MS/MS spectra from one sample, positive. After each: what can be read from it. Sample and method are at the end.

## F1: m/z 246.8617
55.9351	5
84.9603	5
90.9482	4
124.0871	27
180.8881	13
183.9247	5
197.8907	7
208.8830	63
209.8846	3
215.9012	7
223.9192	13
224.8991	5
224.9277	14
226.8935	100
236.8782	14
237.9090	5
Reads as inorganic or metal-containing ion. Elutes at 54 s.

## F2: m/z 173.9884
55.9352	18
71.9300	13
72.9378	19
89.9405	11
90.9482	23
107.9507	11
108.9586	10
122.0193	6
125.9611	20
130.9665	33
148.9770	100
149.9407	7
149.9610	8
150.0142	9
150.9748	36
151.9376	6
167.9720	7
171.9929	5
Reads as inorganic or metal-containing ion. Elutes at 56 s.

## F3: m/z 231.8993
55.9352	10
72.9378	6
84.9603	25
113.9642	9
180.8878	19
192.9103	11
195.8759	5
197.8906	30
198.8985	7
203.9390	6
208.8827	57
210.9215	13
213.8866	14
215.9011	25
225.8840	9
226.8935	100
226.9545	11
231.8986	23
Reads as inorganic or metal-containing ion. Elutes at 57 s.

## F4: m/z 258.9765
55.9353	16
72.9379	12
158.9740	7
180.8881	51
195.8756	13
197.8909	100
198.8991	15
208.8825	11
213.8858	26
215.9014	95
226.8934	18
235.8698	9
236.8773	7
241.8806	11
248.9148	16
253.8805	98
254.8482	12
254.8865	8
Reads as inorganic or metal-containing ion. Elutes at 57 s.

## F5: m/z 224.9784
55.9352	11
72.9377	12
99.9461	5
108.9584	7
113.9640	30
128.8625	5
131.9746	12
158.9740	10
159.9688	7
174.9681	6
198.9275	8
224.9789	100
Reads as inorganic or metal-containing ion. Elutes at 58 s.

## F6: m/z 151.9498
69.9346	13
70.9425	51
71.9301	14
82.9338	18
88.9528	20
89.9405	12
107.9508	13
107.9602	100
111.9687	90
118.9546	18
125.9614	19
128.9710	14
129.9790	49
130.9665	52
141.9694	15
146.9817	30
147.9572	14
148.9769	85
Reads as inorganic or metal-containing ion. Elutes at 58 s.

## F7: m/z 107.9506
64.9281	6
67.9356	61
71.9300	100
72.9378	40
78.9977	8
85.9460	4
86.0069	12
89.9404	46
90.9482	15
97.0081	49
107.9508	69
Reads as inorganic or metal-containing ion. Elutes at 59 s.

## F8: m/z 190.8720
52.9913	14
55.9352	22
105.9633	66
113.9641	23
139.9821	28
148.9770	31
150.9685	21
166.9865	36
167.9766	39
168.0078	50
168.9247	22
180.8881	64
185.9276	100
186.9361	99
Reads as inorganic or metal-containing ion. Elutes at 60 s.

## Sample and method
Study organism: Rattus norvegicus
Mass spectrometer: Q Exactive
Method: wash method
Study: ONR Primary - Stool and Plasma
Repository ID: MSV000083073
